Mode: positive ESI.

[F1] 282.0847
70.0652 : 7 C4H8N+
76.0302 : 10
86.0963 : 31
129.1022 : 5
134.0461 : 9
178.0635 : 11 C11H9NNa+
189.0512 : 100 C7H8N3NaO2+•
192.0433 : 5
218.0495 : 5
235.0760 : 4
236.0602 : 16
247.0477 : 5
264.0741 : 5 C13H11N3NaO2+ (loss of H2O)
265.0574 : 4 C13H10N2NaO3+ (loss of NH3)
282.0837 : 14 C13H13N3NaO3+ (precursor)
Result: Ion formula probably C13H13N3NaO3+. RT = 478 s

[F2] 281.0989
120.0655 : 15 C4H10NO3+
136.0618 : 100 C5H6N5+
162.0409 : 76 C6H4N5O+
281.0988 : 19 C10H13N6O4+ (precursor)
Result: Tentatively 3-hydroxy-2-(7H-purin-6-ylcarbamoylamino)butanoic acid, CC(O)C(NC(=O)Nc1ncnc2nc[nH]c12)C(=O)O (C10H12N6O4, [M+H]+). RT = 474 s.
Chance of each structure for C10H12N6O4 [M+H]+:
  0.66 3-hydroxy-2-(7H-purin-6-ylcarbamoylamino)butanoic acid, CC(O)C(NC(=O)Nc1ncnc2nc[nH]c12)C(=O)O
  0.34 none of these

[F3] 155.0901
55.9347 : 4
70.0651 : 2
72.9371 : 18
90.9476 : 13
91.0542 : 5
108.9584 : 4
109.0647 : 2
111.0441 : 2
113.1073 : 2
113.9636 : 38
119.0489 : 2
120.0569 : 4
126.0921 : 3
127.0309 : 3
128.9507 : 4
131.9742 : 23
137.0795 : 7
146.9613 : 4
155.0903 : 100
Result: Reads as inorganic or metal-containing ion. RT = 473 s

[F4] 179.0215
57.0338 : 2 C3H5O+
89.0342 : 5 C2H5N2O2+ (loss of C3H3ClO)
90.0103 : 4 C3H5ClN+ (loss of C2H3NO3)
91.0539 : 3
92.0261 : 5 C3H7ClN+ (loss of C2HNO3)
93.0101 : 40 C3H6ClO+ (loss of C2H2N2O2)
108.0210 : 2 C3H7ClNO+ (loss of C2HNO2)
115.0502 : 2 C4H7N2O2+ (loss of CHClO)
118.0052 : 10 C4H5ClNO+ (loss of CH3NO2)
118.0652 : 5
119.0490 : 4
136.0160 : 24 C4H7ClNO2+ (loss of HNCO)
136.0757 : 9
137.0601 : 5
161.0112 : 14 C5H6ClN2O2+ (loss of H2O)
179.0217 : 100 C5H8ClN2O3+ (precursor)
Result: C5H8ClN2O3+; most likely C5H7ClN2O3 as [M+H]+. No structure assigned. RT = 481 s

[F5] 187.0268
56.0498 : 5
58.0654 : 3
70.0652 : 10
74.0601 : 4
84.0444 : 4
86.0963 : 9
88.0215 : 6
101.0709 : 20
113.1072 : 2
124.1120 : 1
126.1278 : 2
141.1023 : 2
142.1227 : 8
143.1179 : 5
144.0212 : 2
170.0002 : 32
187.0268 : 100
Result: Ion formula probably C7H8ClN2O2+. RT = 469 s

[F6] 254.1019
119.0491 : 15 C8H7O+
136.0757 : 100 C8H10NO+
147.0441 : 7 C9H7O2+
170.0179 : 4
180.0209 : 6
195.1124 : 4
207.9915 : 16
237.0754 : 9 C12H13O5+ (loss of NH3)
254.1016 : 5 C12H16NO5+ (precursor)
Result: Tentatively N-Lactoyl-tyrosine (N-Lac-Tyr), CC(O)C(=O)NC(Cc1ccc(O)cc1)C(=O)O (C12H15NO5, [M+H]+). Class: Carboxylic acids and derivatives. RT = 478 s.
Chance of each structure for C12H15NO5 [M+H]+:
  0.63 N-Lactoyl-tyrosine (N-Lac-Tyr), CC(O)C(=O)NC(Cc1ccc(O)cc1)C(=O)O
  0.37 none of these

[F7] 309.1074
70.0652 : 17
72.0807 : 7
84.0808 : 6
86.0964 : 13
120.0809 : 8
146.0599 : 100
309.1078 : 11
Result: Tentative formulas, best first: C14H17N2O6+ (score 0.83, explains 81%). Top candidate: [M+H]+ of C14H16N2O6. Under C14H17N2O6+: assigned ions: 146.0599 C9H8NO+, 120.0809 C8H10N+, 86.0964 C5H12N+, 84.0808 C5H10N+, 72.0807 C4H10N+, 70.0652 C4H8N+. RT = 474 s

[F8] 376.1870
70.0652 : 85 C4H8N+
72.0808 : 11 C4H10N+
84.0807 : 5 C5H10N+
86.0963 : 12 C5H12N+
116.0705 : 14 C5H10NO2+
120.0808 : 5 C8H10N+
129.1024 : 6 C6H13N2O+
136.0757 : 43 C8H10NO+
213.1233 : 100 C10H17N2O3+
220.0816 : 6
233.1282 : 53 C13H17N2O2+
261.1227 : 40 C14H17N2O3+
262.1392 : 4 C10H20N3O5+
376.1850 : 10 C19H26N3O5+ (precursor)
Result: Likely Tyr-Pro-Pro, NC(Cc1ccc(O)cc1)C(=O)N1CCCC1C(=O)N1CCCC1C(=O)O or a close isomer (C19H25N3O5, [M+H]+). Class: Polypeptides. RT = 474 s.
Chance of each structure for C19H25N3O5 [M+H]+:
  0.74 Tyr-Pro-Pro, NC(Cc1ccc(O)cc1)C(=O)N1CCCC1C(=O)N1CCCC1C(=O)O
  0.26 none of these

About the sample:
Species: Homo sapiens
Material: vaginal fluid
Method: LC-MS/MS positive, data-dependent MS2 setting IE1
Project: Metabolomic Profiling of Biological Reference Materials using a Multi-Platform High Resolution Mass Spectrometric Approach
Keywords: Metabolomics, Biofluid
